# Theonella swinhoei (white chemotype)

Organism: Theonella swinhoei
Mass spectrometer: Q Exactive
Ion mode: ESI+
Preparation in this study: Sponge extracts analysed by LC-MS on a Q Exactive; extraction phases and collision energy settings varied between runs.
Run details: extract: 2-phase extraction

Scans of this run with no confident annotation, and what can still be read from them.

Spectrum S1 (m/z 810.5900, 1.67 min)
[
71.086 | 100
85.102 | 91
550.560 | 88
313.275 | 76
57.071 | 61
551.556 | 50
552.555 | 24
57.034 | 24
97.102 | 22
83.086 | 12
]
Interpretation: Fragments with one fitting formula: 97.102 C7H13+, 85.102 C6H13+, 83.086 C6H11+, 71.086 C5H11+, 57.071 C4H9+, 57.034 C3H5O+.

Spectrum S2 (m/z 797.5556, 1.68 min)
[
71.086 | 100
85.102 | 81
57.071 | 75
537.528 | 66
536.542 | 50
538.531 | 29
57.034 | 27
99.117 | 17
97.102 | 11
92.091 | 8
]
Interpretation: A weak lead: PI O-32:0, C41H81O12P, [M+H]+.
Peak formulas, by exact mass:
- 537.528: C35H69O3+
- 99.117: C7H15+
- 97.102: C7H13+
- 85.102: C6H13+
- 71.086: C5H11+
- 57.071: C4H9+
- 57.034: C3H5O+

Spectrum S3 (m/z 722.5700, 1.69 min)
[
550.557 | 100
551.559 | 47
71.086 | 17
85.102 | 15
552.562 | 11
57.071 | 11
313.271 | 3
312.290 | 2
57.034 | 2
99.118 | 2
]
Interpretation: Fragments with one fitting formula: 85.102 C6H13+, 71.086 C5H11+.

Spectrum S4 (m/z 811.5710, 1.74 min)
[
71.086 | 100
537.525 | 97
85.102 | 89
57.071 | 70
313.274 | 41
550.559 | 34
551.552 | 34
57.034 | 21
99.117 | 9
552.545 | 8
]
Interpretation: Fragments with one fitting formula: 99.117 C7H15+, 85.102 C6H13+, 71.086 C5H11+, 57.071 C4H9+, 57.034 C3H5O+.

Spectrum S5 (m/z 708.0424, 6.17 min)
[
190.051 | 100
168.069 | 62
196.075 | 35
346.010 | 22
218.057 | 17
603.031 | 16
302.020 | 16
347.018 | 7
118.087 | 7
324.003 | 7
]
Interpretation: Fragments with one fitting formula: 118.087 C5H12NO2+.

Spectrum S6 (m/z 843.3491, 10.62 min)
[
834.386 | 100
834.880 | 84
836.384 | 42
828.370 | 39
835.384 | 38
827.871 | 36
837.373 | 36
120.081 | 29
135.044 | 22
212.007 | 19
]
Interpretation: Fragments with one fitting formula: 120.081 C8H10N+. Often a marker: 120.081 (phenylalanine immonium); isomers are possible.

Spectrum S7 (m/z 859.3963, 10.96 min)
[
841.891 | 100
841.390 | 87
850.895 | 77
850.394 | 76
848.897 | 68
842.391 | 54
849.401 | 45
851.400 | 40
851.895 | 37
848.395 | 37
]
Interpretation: Precursor loses H2O to 841.390.

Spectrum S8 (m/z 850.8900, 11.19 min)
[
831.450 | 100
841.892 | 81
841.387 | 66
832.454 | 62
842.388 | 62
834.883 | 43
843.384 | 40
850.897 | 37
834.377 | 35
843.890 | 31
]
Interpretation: Unknown.

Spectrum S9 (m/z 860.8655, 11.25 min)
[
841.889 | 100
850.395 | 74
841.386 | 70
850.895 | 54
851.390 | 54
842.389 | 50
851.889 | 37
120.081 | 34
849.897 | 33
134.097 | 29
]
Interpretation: Fragments with one fitting formula: 134.097 C9H12N+, 120.081 C8H10N+. Often a marker: 120.081 (phenylalanine immonium); isomers are possible.

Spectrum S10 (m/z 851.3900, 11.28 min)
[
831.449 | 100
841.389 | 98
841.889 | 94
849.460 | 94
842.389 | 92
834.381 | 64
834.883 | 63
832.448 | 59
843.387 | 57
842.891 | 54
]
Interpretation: Not annotated.

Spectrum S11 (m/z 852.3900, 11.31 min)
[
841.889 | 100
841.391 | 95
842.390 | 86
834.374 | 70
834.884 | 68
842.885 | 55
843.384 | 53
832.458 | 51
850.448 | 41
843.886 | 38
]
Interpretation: No annotation.

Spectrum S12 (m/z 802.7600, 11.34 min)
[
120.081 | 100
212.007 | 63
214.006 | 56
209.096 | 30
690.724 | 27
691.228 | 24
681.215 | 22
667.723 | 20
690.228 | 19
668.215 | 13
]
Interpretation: Fragments with one fitting formula: 120.081 C8H10N+. Often a marker: 120.081 (phenylalanine immonium); isomers are possible.

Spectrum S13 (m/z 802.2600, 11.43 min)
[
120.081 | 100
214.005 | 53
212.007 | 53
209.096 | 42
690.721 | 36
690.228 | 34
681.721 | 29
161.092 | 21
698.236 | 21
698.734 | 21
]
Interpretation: Fragments with one fitting formula: 161.092 C6H13N2O3+, 120.081 C8H10N+. Often a marker: 120.081 (phenylalanine immonium); isomers are possible.

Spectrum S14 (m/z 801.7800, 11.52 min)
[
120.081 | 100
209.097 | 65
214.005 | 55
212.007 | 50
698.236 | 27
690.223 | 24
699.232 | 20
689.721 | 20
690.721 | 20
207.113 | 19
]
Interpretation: Fragments with one fitting formula: 120.081 C8H10N+. Often a marker: 120.081 (phenylalanine immonium); isomers are possible.

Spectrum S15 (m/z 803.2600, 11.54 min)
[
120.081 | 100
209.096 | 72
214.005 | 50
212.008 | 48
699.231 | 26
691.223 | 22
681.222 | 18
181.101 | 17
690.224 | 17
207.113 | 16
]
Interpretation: Fragments with one fitting formula: 120.081 C8H10N+. Often a marker: 120.081 (phenylalanine immonium); isomers are possible.

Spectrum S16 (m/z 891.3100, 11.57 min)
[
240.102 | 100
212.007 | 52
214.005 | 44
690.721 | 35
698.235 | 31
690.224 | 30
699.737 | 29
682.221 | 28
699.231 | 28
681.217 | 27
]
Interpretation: Not annotated.

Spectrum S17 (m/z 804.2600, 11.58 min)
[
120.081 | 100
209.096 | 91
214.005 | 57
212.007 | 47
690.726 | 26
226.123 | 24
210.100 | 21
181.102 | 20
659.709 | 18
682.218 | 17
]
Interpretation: Fragments with one fitting formula: 120.081 C8H10N+. Often a marker: 120.081 (phenylalanine immonium); isomers are possible.

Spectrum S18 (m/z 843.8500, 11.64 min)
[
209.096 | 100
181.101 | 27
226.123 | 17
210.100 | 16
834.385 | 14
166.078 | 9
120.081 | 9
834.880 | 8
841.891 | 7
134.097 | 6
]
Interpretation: Fragments with one fitting formula: 134.097 C9H12N+, 120.081 C8H10N+.

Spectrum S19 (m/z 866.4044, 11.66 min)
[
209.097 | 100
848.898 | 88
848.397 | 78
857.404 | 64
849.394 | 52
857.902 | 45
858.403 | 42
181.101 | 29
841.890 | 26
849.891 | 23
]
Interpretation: Precursor loses H2O to 848.397.

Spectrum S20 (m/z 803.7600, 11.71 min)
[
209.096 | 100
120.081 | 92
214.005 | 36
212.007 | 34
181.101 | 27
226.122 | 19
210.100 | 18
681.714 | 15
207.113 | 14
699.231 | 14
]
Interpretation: Fragments with one fitting formula: 120.081 C8H10N+. Often a marker: 120.081 (phenylalanine immonium); isomers are possible.

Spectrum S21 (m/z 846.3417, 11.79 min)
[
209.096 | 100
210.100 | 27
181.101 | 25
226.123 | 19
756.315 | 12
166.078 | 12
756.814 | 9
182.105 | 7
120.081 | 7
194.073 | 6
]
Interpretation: Best ion formula, uncertain: C43H49N7NaO10+. Another ion of the same compound would help confirm this.
Peak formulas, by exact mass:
- 226.123: C15H16NO+
- 209.096: C15H13O+
- 194.073: C12H8N3+
- 181.101: C14H13+
- 166.078: C13H10+•
- 120.081: C8H10N+

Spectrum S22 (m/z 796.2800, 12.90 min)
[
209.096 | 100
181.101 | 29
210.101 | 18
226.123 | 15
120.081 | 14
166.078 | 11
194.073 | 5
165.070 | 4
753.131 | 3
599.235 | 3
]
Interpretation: Best ion formula, uncertain: C40H46NO16+.
Peak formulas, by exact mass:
- 226.123: C15H16NO+
- 209.096: C15H13O+
- 181.101: C14H13+
- 166.078: C13H10+•
- 165.070: C13H9+

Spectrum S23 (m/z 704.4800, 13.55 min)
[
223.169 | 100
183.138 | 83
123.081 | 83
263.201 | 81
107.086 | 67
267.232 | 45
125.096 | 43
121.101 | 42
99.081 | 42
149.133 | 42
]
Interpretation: Tentative formulas, best first: C33H70NO14+ 0.23. Fragments with one fitting formula: 149.133 C11H17+, 125.096 C8H13O+, 123.081 C8H11O+, 121.101 C9H13+, 107.086 C8H11+, 99.081 C6H11O+.

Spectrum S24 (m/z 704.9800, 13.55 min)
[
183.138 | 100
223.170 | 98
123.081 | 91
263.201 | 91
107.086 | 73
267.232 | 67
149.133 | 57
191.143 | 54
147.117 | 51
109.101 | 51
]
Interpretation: Fragments with one fitting formula: 149.133 C11H17+, 147.117 C11H15+, 109.101 C8H13+, 107.086 C8H11+.

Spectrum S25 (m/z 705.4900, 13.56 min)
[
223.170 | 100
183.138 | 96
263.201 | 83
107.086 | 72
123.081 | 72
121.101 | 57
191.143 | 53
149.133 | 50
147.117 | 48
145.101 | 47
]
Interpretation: Tentative formulas, best first: C36H69N2O11+ 0.11. Fragments with one fitting formula: 149.133 C11H17+, 147.117 C11H15+, 145.101 C11H13+, 123.081 C8H11O+, 121.101 C9H13+, 107.086 C8H11+.

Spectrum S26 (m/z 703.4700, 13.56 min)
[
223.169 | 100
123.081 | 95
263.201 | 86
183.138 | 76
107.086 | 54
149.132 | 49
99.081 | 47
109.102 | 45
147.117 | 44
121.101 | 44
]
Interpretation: Fragments with one fitting formula: 149.132 C11H17+, 147.117 C11H15+, 123.081 C8H11O+, 121.101 C9H13+, 109.102 C8H13+, 107.086 C8H11+, 99.081 C6H11O+.

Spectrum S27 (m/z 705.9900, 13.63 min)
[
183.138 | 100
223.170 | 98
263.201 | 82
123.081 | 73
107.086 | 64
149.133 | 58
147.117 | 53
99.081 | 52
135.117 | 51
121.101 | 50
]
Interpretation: Fragments with one fitting formula: 149.133 C11H17+, 147.117 C11H15+, 135.117 C10H15+, 123.081 C8H11O+, 121.101 C9H13+, 107.086 C8H11+, 99.081 C6H11O+.

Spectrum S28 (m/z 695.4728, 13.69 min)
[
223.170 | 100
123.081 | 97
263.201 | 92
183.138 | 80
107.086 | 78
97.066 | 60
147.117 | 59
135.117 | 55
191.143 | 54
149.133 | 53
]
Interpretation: Best ion formula, uncertain: C39H67O10+. Another ion of the same compound would help confirm this.
Peak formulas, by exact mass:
- 263.201: C17H27O2+
- 223.170: C14H23O2+
- 191.143: C13H19O+
- 183.138: C11H19O2+
- 149.133: C11H17+
- 147.117: C11H15+
- 135.117: C10H15+
- 123.081: C8H11O+
- 107.086: C8H11+
- 97.066: C6H9O+

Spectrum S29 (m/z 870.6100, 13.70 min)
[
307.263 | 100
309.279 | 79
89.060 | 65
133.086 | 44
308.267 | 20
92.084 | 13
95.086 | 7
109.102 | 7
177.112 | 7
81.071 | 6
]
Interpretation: Fragments with one fitting formula: 133.086 C6H13O3+, 109.102 C8H13+, 95.086 C7H11+, 89.060 C4H9O2+, 81.071 C6H9+. Often a marker: 133.086 (polyethylene glycol unit), 89.060 (polyethylene glycol unit); isomers are possible.

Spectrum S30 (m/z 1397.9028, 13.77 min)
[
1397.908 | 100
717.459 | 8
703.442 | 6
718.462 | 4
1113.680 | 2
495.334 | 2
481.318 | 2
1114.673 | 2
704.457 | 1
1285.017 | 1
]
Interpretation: Best ion formula, uncertain: C77H130NaO20+. A better scan would help confirm this.

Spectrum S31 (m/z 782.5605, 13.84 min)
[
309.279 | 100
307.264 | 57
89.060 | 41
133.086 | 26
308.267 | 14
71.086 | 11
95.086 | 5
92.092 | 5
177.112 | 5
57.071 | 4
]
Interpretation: Fragments with one fitting formula: 89.060 C4H9O2+, 71.086 C5H11+. Often a marker: 89.060 (polyethylene glycol unit); isomers are possible.

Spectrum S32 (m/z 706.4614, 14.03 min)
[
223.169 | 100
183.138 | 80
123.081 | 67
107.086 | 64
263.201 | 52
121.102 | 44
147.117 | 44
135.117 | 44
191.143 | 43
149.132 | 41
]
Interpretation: Tentative formulas, best first: C36H65N3NaO9+ 0.54. Top candidate: [M+Na]+ of C36H65N3O9. Assuming C36H65N3NaO9+: peaks explained: 263.201 C17H27O2+, 223.169 C14H23O2+, 183.138 C11H19O2+, 149.132 C11H17+, 147.117 C11H15+, 135.117 C10H15+, 123.081 C8H11O+, 121.102 C9H13+, 107.086 C8H11+.

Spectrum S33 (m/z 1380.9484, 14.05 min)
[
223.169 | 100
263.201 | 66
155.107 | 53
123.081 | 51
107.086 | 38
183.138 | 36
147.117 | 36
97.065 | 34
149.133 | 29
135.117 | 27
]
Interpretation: [M+NH4]+ of C76H130O20; a weak lead is hurghadolide A, COC1CC(C)OC(CCC(C)C(O)C(C)C2OC(=O)C=CC(C)=CCC(O)CC3C=CCC(CC(OC)C(C)C(O)CC(O)C(C)C(C(C)C(O)C(C)CCC4CC(OC)CC(C)O4)OC(=O)C(C)=CCC(O)CC4C=CCC(CC(OC)C(C)C(O)CC(O)C2C)O4)O3)C1 or something close to it.
Peak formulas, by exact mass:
- 263.201: C17H27O2+
- 223.169: C14H23O2+
- 183.138: C11H19O2+
- 155.107: C9H15O2+
- 149.133: C11H17+
- 147.117: C11H15+
- 135.117: C10H15+
- 123.081: C8H11O+
- 107.086: C8H11+
- 97.065: C6H9O+

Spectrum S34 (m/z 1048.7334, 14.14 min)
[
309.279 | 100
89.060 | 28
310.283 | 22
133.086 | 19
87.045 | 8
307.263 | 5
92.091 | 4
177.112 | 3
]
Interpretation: Best ion formula, uncertain: C52H106NO19+.
Chance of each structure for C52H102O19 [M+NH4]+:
- CCCCCCCCC=CCCCCCCCC(=O)OCCOCCOCCOCCOCCOCCOCCOCCOCCOCCOCCOCCOCCOCCOCCOCCOCCO (in silico) 19%
- other 81%
Peak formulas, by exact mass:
- 309.279: C20H37O2+
- 307.263: C20H35O2+
- 133.086: C6H13O3+
- 89.060: C4H9O2+
- 87.045: C4H7O2+
